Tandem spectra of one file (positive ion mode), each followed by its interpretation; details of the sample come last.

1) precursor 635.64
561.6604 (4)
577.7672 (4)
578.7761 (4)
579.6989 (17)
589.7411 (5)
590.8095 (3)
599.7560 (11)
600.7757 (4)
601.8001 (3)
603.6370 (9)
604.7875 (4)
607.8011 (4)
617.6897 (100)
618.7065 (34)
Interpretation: Reads as inorganic or metal-containing ion. RT = 3945 s

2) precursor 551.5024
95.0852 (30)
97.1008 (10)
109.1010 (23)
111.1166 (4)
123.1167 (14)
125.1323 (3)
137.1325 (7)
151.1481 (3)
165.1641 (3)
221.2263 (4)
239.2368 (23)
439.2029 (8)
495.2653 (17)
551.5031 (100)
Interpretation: Fragments with one fitting formula: 165.1641 C12H21+, 151.1481 C11H19+, 137.1325 C10H17+, 125.1323 C9H17+, 123.1167 C9H15+, 111.1166 C8H15+, 109.1010 C8H13+, 97.1008 C7H13+, 95.0852 C7H11+. Formula: undetermined. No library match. RT = 3710 s

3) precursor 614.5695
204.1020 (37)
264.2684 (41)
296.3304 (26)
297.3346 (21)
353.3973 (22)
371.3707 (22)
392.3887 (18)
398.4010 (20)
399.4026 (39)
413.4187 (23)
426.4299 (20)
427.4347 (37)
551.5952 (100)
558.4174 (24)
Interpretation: Formula: undetermined. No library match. RT = 3848 s

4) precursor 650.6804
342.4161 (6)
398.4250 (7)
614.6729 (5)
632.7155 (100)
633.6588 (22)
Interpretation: Reads as inorganic or metal-containing ion. A better scan would help confirm this. RT = 3949 s

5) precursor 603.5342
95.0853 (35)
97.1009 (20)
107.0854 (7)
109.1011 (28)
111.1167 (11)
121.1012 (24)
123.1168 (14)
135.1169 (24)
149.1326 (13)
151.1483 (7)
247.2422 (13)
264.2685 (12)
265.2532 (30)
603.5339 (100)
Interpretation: Fragments with one fitting formula: 151.1483 C11H19+, 149.1326 C11H17+, 135.1169 C10H15+, 123.1168 C9H15+, 121.1012 C9H13+, 111.1167 C8H15+, 109.1011 C8H13+, 107.0854 C8H11+, 97.1009 C7H13+, 95.0853 C7H11+. Formula: undetermined. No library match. RT = 3745 s

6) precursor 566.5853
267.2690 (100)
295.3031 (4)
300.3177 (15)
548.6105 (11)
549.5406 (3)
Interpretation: Formula: undetermined. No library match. RT = 3800 s

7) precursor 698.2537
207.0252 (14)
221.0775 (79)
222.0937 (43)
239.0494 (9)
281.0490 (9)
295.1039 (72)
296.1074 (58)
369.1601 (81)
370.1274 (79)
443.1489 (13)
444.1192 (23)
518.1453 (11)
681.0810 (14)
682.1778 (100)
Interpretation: Reads as siloxane background ion. A better scan would help confirm this. RT = 3870 s

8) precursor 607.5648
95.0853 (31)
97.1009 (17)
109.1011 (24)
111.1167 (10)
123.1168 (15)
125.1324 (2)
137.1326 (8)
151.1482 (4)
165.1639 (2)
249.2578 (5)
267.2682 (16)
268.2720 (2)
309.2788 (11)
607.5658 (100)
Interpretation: Fragments with one fitting formula: 165.1639 C12H21+, 151.1482 C11H19+, 137.1326 C10H17+, 125.1324 C9H17+, 123.1168 C9H15+, 111.1167 C8H15+, 109.1011 C8H13+, 97.1009 C7H13+, 95.0853 C7H11+. Formula: undetermined. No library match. RT = 3962 s

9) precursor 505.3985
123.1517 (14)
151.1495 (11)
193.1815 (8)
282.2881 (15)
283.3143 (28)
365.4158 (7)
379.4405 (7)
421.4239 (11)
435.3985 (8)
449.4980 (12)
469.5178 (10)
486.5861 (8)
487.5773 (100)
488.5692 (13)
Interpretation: Reads as siloxane background ion. A better scan would help confirm this. RT = 3880 s

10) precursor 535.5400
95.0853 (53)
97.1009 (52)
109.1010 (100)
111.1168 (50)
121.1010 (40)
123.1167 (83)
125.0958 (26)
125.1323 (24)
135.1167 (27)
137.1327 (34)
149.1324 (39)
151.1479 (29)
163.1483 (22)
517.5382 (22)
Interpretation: Fragments with one fitting formula: 163.1483 C12H19+, 151.1479 C11H19+, 149.1324 C11H17+, 137.1327 C10H17+, 135.1167 C10H15+, 125.1323 C9H17+, 123.1167 C9H15+, 121.1010 C9H13+, 111.1168 C8H15+, 109.1010 C8H13+, 97.1009 C7H13+, 95.0853 C7H11+. Formula: undetermined. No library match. RT = 3796 s

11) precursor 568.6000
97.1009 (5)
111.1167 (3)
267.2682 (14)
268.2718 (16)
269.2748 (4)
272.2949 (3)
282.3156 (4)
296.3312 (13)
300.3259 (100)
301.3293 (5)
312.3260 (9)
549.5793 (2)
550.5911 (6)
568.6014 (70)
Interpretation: Fragments with one fitting formula: 97.1009 C7H13+. Formula: undetermined. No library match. RT = 3702 s

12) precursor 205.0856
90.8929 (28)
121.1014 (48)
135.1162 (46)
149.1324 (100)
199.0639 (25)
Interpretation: Fragments with one fitting formula: 121.1014 C9H13+. Formula: undetermined. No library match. RT = 3853 s

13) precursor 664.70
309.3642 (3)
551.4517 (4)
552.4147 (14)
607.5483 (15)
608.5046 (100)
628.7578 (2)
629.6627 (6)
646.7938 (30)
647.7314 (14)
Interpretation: Reads as inorganic or metal-containing ion. RT = 3938 s

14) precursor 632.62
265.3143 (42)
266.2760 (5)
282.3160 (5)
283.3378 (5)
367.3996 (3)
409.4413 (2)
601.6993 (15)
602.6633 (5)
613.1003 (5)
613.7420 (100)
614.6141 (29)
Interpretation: Tentative composition C42H80NO2+. The selected precursor is its M+2 isotope peak. RT = 3882 s

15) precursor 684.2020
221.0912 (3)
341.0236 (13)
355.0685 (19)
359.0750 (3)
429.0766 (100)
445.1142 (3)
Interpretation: Reads as siloxane background ion. A better scan would help confirm this. RT = 3705 s

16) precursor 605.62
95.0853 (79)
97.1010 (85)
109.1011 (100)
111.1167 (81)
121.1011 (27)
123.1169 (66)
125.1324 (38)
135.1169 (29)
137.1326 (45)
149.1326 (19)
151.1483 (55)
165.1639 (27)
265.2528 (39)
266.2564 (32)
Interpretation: Fragments with one fitting formula: 165.1639 C12H21+, 151.1483 C11H19+, 149.1326 C11H17+, 137.1326 C10H17+, 135.1169 C10H15+, 125.1324 C9H17+, 123.1169 C9H15+, 121.1011 C9H13+, 111.1167 C8H15+, 109.1011 C8H13+, 97.1010 C7H13+, 95.0853 C7H11+. Formula: undetermined. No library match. RT = 3753 s

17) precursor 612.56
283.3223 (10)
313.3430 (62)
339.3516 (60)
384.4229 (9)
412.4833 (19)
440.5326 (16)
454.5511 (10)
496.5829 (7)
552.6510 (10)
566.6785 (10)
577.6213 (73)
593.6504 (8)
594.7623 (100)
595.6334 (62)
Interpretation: Reads as inorganic or metal-containing ion. RT = 3715 s

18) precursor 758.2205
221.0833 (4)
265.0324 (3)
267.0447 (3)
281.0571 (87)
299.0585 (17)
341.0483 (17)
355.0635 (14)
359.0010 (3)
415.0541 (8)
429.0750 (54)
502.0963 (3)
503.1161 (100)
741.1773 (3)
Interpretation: Reads as siloxane background ion. A better scan would help confirm this. RT = 3865 s

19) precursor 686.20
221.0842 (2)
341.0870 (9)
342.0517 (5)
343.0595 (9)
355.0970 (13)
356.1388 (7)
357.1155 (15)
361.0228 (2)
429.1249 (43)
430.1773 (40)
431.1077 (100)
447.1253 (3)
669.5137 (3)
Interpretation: Reads as siloxane background ion. A better scan would help confirm this. RT = 3706 s

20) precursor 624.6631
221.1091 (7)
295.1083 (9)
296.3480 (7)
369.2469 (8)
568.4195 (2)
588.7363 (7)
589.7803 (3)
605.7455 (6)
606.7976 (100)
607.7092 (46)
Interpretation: Reads as inorganic or metal-containing ion. RT = 3799 s

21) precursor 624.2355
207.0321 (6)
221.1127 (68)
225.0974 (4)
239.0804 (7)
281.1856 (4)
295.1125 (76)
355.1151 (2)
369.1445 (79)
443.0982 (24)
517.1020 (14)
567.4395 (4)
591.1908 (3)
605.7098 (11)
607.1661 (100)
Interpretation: Reads as siloxane background ion. A better scan would help confirm this. RT = 3739 s

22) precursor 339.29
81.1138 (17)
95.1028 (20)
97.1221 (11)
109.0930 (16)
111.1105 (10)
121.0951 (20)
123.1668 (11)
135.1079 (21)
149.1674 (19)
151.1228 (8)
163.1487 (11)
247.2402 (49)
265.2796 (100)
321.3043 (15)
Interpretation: Fragments with one fitting formula: 163.1487 C12H19+. Formula: undetermined. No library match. RT = 3753 s

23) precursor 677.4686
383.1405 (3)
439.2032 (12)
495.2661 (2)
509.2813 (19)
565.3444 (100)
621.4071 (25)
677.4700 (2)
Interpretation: Formula: undetermined. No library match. RT = 3739 s

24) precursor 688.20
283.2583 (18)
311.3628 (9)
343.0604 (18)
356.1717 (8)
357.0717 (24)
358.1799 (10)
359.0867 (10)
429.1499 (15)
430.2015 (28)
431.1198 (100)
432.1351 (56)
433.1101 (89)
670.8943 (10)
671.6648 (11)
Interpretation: Formula: undetermined. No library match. RT = 3709 s

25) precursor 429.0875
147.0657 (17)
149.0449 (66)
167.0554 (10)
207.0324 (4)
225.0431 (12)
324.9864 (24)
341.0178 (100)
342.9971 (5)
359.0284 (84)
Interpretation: Reads as siloxane background ion. RT = 3735 s

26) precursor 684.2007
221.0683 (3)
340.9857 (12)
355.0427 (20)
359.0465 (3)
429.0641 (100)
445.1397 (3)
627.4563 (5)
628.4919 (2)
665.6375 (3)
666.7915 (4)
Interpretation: Reads as siloxane background ion. A better scan would help confirm this. RT = 3767 s

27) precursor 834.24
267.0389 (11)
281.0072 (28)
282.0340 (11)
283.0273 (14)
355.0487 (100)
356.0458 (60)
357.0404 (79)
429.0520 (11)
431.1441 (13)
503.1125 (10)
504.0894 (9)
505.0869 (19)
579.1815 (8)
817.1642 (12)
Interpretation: Reads as siloxane background ion. A better scan would help confirm this. RT = 3958 s

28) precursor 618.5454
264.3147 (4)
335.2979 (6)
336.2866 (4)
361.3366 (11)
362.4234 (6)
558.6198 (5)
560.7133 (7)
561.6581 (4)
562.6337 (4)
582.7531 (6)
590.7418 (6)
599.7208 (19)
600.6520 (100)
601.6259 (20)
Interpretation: Reads as inorganic or metal-containing ion. RT = 3729 s

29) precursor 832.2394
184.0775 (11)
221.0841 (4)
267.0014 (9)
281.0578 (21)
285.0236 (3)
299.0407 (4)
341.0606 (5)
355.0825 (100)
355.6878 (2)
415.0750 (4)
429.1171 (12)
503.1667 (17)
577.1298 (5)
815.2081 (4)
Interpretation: Reads as siloxane background ion. A better scan would help confirm this. RT = 3958 s

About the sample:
Sample origin: Homo sapiens
Instrument: LTQ Orbitrap Velos
Treatment: icMERS-CoV infection
Method: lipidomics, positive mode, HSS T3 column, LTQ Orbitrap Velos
Material: primary human microvascular endothelial cells
Extract: MPLEx chloroform phase (lipids)
Time: 48 h
Dataset: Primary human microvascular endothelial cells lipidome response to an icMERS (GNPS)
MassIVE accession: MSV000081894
